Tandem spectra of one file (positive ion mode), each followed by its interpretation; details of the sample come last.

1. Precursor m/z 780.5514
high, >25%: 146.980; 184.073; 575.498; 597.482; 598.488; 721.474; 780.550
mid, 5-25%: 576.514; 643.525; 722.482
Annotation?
Tentatively the lipid PC 34:2 (C42H80NO8P, [M+Na]+). Eluted at 771 s.
Peak assignments: 146.980: C2H5NaO4P+; 721.474: C39H71NaO8P+; 780.550: C42H80NNaO8P+ (precursor)

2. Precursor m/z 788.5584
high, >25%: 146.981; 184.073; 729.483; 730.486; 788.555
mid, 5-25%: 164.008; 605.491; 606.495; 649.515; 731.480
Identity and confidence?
Best ion formula, uncertain: C44H80NNaO7P+. Eluted at 693 s.
Peak assignments: 146.981: C2H5NaO4P+; 729.483: C41H71NaO7P+

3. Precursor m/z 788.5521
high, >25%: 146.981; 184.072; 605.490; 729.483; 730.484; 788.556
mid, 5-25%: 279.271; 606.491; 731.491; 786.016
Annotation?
Best ion formula, uncertain: C44H80NNaO7P+. Eluted at 760 s.
Peak assignments: 146.981: C2H5NaO4P+; 729.483: C41H71NaO7P+; 731.491: C41H73NaO7P+; 788.556: C44H80NNaO7P+ (precursor)

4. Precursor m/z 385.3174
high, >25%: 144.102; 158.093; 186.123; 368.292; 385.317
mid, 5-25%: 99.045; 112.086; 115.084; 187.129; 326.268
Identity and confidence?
Likely Ethyl lauroyl arginate, CCCCCCCCCCCC(=O)NC(CCCN=C(N)N)C(=O)OCC or a close isomer (C20H40N4O3, [M+H]+). Eluted at 372 s.
Possible structures for C20H40N4O3 [M+H]+ (probability): 0.78 Ethyl lauroyl arginate, CCCCCCCCCCCC(=O)NC(CCCN=C(N)N)C(=O)OCC; 0.22 something else
Peak assignments: 112.086: C5H10N3+; 144.102: C7H14NO2+; 186.123: C8H16N3O2+; 326.268: C19H36NO3+; 368.292: C20H38N3O3+; 385.317: C20H41N4O3+ (precursor)

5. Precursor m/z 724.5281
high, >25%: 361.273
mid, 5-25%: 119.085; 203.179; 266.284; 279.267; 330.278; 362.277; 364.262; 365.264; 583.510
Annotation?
Tentatively the lipid PE O-36:5 (C41H74NO7P, [M+H]+). Eluted at 570 s.
Peak assignments: 119.085: C9H11+; 203.179: C15H23+; 266.284: C18H36N+; 279.267: C19H35O+; 330.278: C22H36NO+; 361.273: C23H37O3+; 583.510: C39H67O3+

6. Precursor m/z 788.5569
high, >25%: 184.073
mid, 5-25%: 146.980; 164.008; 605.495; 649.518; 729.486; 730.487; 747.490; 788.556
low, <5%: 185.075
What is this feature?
Best ion formula, uncertain: C44H80NNaO7P+. Eluted at 662 s.
Peak assignments: 164.008: C2H8NNaO4P+; 788.556: C44H80NNaO7P+ (precursor)

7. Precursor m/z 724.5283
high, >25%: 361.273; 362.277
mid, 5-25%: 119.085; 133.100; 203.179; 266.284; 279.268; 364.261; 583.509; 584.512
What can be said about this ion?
Tentatively the lipid PE O-36:5 (C41H74NO7P, [M+H]+). Eluted at 568 s.
Peak assignments: 119.085: C9H11+; 133.100: C10H13+; 203.179: C15H23+; 266.284: C18H36N+; 279.268: C19H35O+; 361.273: C23H37O3+; 583.509: C39H67O3+

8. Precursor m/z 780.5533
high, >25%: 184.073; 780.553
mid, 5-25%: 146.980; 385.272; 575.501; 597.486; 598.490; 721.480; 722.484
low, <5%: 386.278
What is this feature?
Best ion formula, uncertain: C42H80NNaO8P+. Eluted at 644 s.
Peak assignments: 146.980: C2H5NaO4P+; 721.480: C39H71NaO8P+; 780.553: C42H80NNaO8P+ (precursor)

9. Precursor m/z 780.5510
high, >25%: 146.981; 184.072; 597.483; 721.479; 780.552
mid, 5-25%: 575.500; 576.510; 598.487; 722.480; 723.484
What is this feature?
Tentatively the lipid PC 34:2 (C42H80NO8P, [M+Na]+). Eluted at 706 s.
Peak assignments: 146.981: C2H5NaO4P+; 721.479: C39H71NaO8P+; 780.552: C42H80NNaO8P+ (precursor)

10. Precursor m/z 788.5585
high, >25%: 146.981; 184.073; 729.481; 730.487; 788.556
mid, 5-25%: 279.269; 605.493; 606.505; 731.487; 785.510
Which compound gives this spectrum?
Best ion formula, uncertain: C44H80NNaO7P+. Likely class: Glycerophospholipids. Eluted at 725 s.
Peak assignments: 146.981: C2H5NaO4P+; 279.269: C19H35O+; 605.493: C41H65O3+; 729.481: C41H71NaO7P+; 788.556: C44H80NNaO7P+ (precursor)

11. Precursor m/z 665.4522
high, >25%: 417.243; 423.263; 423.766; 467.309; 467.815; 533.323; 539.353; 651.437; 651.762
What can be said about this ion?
Best ion formula, uncertain: C42H64O4P+. What was isolated is the M+2 isotope of that ion. Eluted at 703 s.

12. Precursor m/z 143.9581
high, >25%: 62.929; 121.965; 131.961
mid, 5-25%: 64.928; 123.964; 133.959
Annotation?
Reads as inorganic or metal-containing ion. Eluted at 764 s.

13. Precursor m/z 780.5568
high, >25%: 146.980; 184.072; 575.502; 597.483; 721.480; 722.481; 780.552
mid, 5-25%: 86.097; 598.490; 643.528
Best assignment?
Best ion formula, uncertain: C44H79NO8P+. Eluted at 770 s.
Peak assignments: 184.072: C5H15NO4P+; 575.502: C37H67O4+; 598.490: C35H69NO4P+; 643.528: C41H71O5+; 721.480: C41H70O8P+; 780.552: C44H79NO8P+ (precursor)

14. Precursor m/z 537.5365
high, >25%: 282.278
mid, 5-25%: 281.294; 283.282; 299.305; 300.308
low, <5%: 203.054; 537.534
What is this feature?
Tentatively N-[2-(hexadecanoylamino)ethyl]hexadecanamide, CCCCCCCCCCCCCCCC(=O)NCCNC(=O)CCCCCCCCCCCCCCC or a related isomer (C34H68N2O2, [M+H]+). Eluted at 717 s.
Possible structures for C34H68N2O2 [M+H]+ (probability): 0.68 N-[2-(hexadecanoylamino)ethyl]hexadecanamide, CCCCCCCCCCCCCCCC(=O)NCCNC(=O)CCCCCCCCCCCCCCC; 0.32 something else
Peak assignments: 281.294: C18H37N2+; 282.278: C18H36NO+; 299.305: C18H39N2O+; 537.534: C34H69N2O2+ (precursor)

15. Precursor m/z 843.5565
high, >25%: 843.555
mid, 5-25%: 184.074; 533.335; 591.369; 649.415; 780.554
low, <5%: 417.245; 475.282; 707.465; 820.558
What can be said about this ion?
Unassigned. Eluted at 646 s.

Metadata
Source given for the study: food metagenome
Acquired on: maXis
Study design: Untargeted LC-MS/MS foodomics survey of many different foods (plants, meats, fish, teas, nuts) extracted with ethanol. Each sample is a different food item, so the design is a catalogue of food types rather than an intervention.
Setting: food
Extract: ethanol
Material: lamb top round (100% grass fed)
Food type: Lamb_NS_as_to_cut_raw
Method: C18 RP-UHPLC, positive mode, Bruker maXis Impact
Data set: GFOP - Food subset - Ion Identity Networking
